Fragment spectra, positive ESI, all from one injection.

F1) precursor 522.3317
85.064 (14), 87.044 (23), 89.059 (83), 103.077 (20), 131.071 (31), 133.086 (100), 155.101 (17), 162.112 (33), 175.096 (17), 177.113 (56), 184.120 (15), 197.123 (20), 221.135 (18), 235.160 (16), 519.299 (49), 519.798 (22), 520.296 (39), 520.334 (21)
By mass alone: 133.086 C6H13O3+, 89.059 C4H9O2+, 87.044 C4H7O2+, 85.064 C5H9O+. Commonly read as 133.086 (polyethylene glycol unit), 89.059 (polyethylene glycol unit), though other structures fit. Retention time: 228 s.

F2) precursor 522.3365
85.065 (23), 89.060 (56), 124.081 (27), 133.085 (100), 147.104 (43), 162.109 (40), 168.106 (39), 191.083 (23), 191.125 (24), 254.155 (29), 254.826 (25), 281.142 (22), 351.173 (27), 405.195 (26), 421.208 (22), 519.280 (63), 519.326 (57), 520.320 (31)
By mass alone: 89.060 C4H9O2+, 85.065 C5H9O+. Commonly read as 89.060 (polyethylene glycol unit), though other structures fit. Retention time: 230 s.

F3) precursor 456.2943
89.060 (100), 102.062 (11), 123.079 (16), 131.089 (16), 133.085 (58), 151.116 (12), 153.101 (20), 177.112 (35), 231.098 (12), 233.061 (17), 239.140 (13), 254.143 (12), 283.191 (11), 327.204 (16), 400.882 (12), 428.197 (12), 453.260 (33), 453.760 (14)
Tentative composition C24H42NO7+. A better scan would help confirm this. Retention time: 224 s.

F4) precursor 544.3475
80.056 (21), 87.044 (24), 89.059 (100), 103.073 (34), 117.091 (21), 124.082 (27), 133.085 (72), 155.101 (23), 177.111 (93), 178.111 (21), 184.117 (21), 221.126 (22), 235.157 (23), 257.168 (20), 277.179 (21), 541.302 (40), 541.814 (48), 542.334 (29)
Tentative composition C28H50NO9+. Retention time: 229 s.

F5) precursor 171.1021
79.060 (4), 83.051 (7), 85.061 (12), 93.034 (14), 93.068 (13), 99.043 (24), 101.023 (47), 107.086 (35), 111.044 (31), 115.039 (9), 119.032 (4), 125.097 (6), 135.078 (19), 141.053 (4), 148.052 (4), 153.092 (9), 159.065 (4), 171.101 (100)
Likely formula C9H14O3 ([M+H]+, ion C9H15O3+). A better scan would help confirm this. Retention time: 230 s.
Chance of each structure for C9H14O3 [M+H]+: 4-methoxy-2-propyl-2,3-dihydropyran-6-one, CCCC1CC(OC)=CC(=O)O1, p=0.10; something else, p=0.90
Peak assignments: 93.034: C6H5O+ (C3H10O2 lost); 99.043: C5H7O2+ (C4H8O lost); 101.023: C4H5O3+ (C5H10 lost); 107.086: C8H11+ (CH2O2 + H2O lost); 111.044: C6H7O2+ (C3H8O lost); 115.039: C5H7O3+ (C4H8 lost); 125.097: C8H13O+ (CH2O2 lost); 171.101: precursor

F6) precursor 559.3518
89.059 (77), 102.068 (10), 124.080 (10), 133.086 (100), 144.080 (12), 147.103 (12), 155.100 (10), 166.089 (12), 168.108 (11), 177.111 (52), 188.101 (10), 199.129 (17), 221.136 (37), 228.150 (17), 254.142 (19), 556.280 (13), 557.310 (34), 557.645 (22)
Tentative composition C25H52NO12+. What was isolated is the M+1 isotope of that ion. Retention time: 224 s.

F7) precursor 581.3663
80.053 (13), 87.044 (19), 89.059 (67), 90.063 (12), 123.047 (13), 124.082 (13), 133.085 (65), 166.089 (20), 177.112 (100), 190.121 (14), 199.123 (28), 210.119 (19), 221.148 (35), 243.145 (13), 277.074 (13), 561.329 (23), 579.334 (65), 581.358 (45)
By mass alone: 89.059 C4H9O2+, 87.044 C4H7O2+. Commonly read as 89.059 (polyethylene glycol unit), though other structures fit. Retention time: 227 s.

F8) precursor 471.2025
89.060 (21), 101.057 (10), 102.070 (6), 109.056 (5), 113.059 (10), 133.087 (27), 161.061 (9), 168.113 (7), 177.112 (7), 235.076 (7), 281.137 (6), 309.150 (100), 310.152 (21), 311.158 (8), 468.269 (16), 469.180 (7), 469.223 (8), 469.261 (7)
Ion formula C26H31O8+; adduct and structure open. A better scan would help confirm this. Retention time: 229 s.
